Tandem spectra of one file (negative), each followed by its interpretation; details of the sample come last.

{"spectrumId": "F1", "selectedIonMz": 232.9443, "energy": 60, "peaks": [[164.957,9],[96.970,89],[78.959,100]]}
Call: Reads as inorganic or metal-containing ion. tR 557 s.

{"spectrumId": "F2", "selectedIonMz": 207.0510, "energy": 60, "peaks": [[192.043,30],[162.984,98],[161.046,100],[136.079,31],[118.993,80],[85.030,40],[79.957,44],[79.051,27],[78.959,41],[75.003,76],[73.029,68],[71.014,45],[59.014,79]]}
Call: Composition C7H11O7-; not identified further. Some main peaks are unassigned, so the spectrum may be mixed. tR 555 s.

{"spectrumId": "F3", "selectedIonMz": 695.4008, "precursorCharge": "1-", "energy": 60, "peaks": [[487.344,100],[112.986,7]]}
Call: [M+HCOO]- of C36H58O10; a weak lead is Arjunglucoside II, CC1(C)CCC2(C(=O)OC3OC(CO)C(O)C(O)C3O)CCC3(C)C(=CCC4C5(C)CC(O)C(O)C(C)(CO)C5CCC43C)C2C1 or something close to it. Likely class: Prenol lipids. tR 548 s.
Annotated peaks: m/z 487.344 C30H47O5-

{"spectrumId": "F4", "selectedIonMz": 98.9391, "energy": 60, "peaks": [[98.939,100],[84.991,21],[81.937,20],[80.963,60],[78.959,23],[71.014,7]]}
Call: Reads as inorganic or metal-containing ion. tR 554 s.

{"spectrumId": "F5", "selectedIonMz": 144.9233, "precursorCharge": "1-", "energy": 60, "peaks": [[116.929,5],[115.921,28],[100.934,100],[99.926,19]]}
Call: Reads as inorganic or metal-containing ion. tR 558 s.

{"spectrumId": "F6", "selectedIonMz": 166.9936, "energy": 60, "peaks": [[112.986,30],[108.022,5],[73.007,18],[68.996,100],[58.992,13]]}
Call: [M-H]- of C3H2F6O, probably Hexafluoro-2-propanol, OC(C(F)(F)F)C(F)(F)F. tR 547 s.
Annotated peaks: m/z 68.996 CF3- loss of C2HF3O
Candidates for C3H2F6O [M-H]-, with the chance of each: Hexafluoro-2-propanol, OC(C(F)(F)F)C(F)(F)F 0.72 | something else 0.28

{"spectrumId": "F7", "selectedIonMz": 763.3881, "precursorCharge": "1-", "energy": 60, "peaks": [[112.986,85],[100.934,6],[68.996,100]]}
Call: Tentative composition C38H60NaO14-. This ion alone may not settle the call. tR 549 s.
Annotated peaks: m/z 68.996 CH2NaO2- | m/z 112.986 C2H2NaO4-

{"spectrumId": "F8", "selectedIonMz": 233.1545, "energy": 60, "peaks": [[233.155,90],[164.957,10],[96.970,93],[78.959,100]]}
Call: Tentative composition C15H21O2-. Some main peaks are unassigned, so the spectrum may be mixed. The spectrum may be mixed. tR 557 s.

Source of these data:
Organism: Quercus ilex
Instrument: Thermo Q Exactive Orbitrap
Method: negative mode
Treatment: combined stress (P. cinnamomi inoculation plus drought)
Material: leaf
Time: day 12
This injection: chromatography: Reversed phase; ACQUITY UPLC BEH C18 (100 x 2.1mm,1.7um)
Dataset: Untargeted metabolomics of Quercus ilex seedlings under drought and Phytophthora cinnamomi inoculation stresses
